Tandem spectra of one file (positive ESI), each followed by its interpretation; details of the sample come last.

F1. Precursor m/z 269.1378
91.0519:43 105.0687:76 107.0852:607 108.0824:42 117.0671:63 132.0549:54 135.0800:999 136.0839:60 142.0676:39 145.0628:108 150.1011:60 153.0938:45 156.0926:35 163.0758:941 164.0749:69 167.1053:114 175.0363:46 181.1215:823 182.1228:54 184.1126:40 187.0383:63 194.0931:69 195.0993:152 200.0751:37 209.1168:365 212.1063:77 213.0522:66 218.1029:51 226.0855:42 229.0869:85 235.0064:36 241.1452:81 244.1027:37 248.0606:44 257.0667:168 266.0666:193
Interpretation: Best ion formula, uncertain: C14H21O5+. This scan alone may not settle the call. Confidence 0.86. tR 333 s.
Peak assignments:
- 209.1168 C12H17O3+ (C2H4O2 lost)
- 181.1215 C11H17O2+ (C3H4O3 lost)
- 167.1053 C10H15O2+ (C4H6O3 lost)
- 135.0800 C9H11O+ (C5H10O4 lost)
- 107.0852 C8H11+ (C6H10O5 lost)
- 105.0687 C8H9+ (C6H12O5 lost)

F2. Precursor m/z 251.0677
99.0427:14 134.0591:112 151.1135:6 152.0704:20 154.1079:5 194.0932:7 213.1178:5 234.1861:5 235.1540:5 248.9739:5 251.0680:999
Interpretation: Best ion formula, uncertain: C14H12NaO3+. Another ion of the same compound would help confirm this. tR 321 s.

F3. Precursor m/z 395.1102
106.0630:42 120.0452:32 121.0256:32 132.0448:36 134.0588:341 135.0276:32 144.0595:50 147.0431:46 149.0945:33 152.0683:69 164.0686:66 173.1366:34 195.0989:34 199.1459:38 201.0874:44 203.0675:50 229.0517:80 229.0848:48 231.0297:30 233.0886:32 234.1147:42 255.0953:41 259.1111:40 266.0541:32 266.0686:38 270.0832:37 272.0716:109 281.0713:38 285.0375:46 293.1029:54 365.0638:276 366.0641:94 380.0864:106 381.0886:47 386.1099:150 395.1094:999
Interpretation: Best ion formula, uncertain: C20H20NaO7+. This scan alone may not settle the call. tR 341 s.

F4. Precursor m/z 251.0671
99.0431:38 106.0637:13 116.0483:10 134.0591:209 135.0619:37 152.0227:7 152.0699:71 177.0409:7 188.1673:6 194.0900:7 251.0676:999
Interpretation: Best ion formula, uncertain: C14H12NaO3+. Another ion of the same compound would help confirm this. tR 320 s.

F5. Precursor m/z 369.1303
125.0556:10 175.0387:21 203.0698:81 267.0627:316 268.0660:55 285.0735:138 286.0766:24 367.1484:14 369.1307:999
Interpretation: [M+Na]+ of C19H22O6; a weak lead is CC(C)CC(=O)OC1c2c(ccc3ccc(=O)oc23)OC(C)(C)C1O or something close to it. Likely class: Coumarins and derivatives. Confidence 0.51. tR 346 s.
Peak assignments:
- 369.1307 C19H22NaO6+ (precursor)
- 285.0735 C16H13O5+ (C3H9NaO lost)
- 267.0627 C16H11O4+ (C3H11NaO2 lost)
- 203.0698 C12H11O3+ (C7H11NaO3 lost)
- 175.0387 C10H7O3+ (C9H15NaO3 lost)
Structure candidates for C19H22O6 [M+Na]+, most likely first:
- CCC(C)C(=O)OC1c2c(ccc3ccc(=O)oc23)OC(C)(C)C1O, p=8%
- CC(C)CC(=O)OC1c2c(ccc3ccc(=O)oc23)OC(C)(C)C1O, p=4%
- CCC(C)C(=O)OC1C(O)c2c(ccc3ccc(=O)oc23)OC1(C)C, p=4%
- other, p=84%

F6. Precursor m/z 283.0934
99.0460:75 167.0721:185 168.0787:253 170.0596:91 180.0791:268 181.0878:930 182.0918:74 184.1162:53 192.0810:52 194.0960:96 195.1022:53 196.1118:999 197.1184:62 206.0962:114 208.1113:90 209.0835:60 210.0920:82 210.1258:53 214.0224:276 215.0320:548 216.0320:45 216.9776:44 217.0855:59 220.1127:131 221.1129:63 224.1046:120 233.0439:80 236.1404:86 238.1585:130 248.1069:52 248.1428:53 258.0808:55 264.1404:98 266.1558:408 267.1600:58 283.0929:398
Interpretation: Likely formula C15H16O4 ([M+Na]+, ion C15H16NaO4+). Much of the strong signal is not assigned to this ion. tR 328 s.

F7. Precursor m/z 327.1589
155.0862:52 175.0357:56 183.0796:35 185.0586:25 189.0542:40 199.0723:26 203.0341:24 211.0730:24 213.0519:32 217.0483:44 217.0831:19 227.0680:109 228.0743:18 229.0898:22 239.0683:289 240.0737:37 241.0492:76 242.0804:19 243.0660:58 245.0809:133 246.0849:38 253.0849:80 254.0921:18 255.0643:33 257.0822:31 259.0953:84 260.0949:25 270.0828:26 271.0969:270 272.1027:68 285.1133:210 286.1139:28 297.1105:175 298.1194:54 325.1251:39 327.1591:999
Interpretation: Likely formula C20H22O4 ([M+H]+, ion C20H23O4+). tR 359 s.

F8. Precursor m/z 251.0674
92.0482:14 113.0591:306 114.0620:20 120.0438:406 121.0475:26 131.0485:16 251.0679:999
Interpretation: Best ion formula, uncertain: C14H12NaO3+. Another ion of the same compound would help confirm this. tR 324 s.

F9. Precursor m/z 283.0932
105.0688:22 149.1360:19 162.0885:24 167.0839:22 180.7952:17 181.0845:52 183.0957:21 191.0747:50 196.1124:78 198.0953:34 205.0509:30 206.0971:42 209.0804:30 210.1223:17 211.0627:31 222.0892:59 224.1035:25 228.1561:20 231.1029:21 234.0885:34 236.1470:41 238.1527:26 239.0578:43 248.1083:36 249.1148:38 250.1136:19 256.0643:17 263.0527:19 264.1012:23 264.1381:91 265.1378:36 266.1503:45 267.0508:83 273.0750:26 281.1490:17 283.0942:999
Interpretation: The ion is C15H16NaO4+. This scan alone may not settle the call. tR 317 s.

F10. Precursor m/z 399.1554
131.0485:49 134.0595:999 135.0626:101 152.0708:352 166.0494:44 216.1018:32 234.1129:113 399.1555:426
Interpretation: Best ion formula, uncertain: C21H23N2O6+. Confidence 0.70. tR 343 s.
Peak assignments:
- 399.1555 C21H23N2O6+ (precursor)
- 234.1129 C16H14N2+•
- 166.0494 C8H8NO3+
- 134.0595 C8H8NO+
- 131.0485 C9H7O+

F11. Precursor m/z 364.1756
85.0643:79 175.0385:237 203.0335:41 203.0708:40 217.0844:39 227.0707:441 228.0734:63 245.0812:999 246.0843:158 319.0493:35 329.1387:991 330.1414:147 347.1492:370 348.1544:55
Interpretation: Best ion formula, uncertain: C19H26NO6+. Another ion of the same compound would help confirm this. tR 352 s.

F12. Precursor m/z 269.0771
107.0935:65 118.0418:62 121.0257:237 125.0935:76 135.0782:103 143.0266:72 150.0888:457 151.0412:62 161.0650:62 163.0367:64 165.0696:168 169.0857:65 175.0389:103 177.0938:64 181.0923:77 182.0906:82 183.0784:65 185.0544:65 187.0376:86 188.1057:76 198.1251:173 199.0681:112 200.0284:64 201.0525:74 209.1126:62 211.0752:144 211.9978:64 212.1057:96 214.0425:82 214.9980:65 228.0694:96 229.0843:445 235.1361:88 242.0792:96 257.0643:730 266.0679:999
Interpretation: Best ion formula, uncertain: C14H14NaO4+. This scan alone may not settle the call. Much of the strong signal is not assigned to this ion. tR 327 s.

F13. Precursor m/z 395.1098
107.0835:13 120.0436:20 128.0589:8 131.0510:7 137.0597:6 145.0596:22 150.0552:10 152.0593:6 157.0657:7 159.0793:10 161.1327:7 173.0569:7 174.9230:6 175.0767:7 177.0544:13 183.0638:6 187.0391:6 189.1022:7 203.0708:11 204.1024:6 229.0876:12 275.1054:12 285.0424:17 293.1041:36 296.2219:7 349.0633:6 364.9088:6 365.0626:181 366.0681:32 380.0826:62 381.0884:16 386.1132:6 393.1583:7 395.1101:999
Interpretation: Likely formula C20H20O7 ([M+Na]+, ion C20H20NaO7+). Likely class: Flavonoids. Confidence 0.89. tR 340 s.
Peak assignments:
- 395.1101 C20H20NaO7+ (precursor)
- 365.0626 C18H14NaO7+ (C2H6 lost)
- 275.1054 C19H15O2+ (CH5NaO5 lost)
- 177.0544 C10H9O3+
- 159.0793 C11H11O+

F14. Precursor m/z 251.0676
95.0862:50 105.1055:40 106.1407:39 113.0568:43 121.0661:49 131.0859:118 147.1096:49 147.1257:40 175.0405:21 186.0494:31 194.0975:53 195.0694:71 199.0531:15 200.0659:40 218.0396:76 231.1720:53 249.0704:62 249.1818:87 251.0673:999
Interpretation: The ion is C14H12NaO3+. Another ion of the same compound would help confirm this. tR 354 s.

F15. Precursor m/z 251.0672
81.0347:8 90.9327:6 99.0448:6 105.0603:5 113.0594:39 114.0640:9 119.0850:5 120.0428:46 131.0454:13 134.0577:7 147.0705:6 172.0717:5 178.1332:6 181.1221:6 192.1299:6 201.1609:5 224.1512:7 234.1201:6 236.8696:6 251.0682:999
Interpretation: Low-mass fragments fit 113.0594 C6H9O2+. tR 322 s.

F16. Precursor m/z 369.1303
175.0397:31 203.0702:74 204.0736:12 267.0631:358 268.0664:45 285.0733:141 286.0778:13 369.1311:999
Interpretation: [M+Na]+ of C19H22O6; a weak lead is CC(C)CC(=O)OC1c2c(ccc3ccc(=O)oc23)OC(C)(C)C1O or something close to it. Likely class: Coumarins and derivatives. Confidence 0.51. tR 347 s.
Peak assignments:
- 369.1311 C19H22NaO6+ (precursor)
- 285.0733 C16H13O5+ (C3H9NaO lost)
- 267.0631 C16H11O4+ (C3H11NaO2 lost)
- 203.0702 C12H11O3+ (C7H11NaO3 lost)
Structure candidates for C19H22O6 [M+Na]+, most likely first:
- CCC(C)C(=O)OC1c2c(ccc3ccc(=O)oc23)OC(C)(C)C1O, p=8%
- CC(C)CC(=O)OC1c2c(ccc3ccc(=O)oc23)OC(C)(C)C1O, p=4%
- CCC(C)C(=O)OC1C(O)c2c(ccc3ccc(=O)oc23)OC1(C)C, p=4%
- other, p=84%

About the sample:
Source: Citrus sinensis
MS platform: maXis 4G
Preparation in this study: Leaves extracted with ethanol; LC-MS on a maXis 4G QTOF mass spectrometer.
Run details: extract: ethanol; material: leaf; method: maXis 4G LC-MS
Study: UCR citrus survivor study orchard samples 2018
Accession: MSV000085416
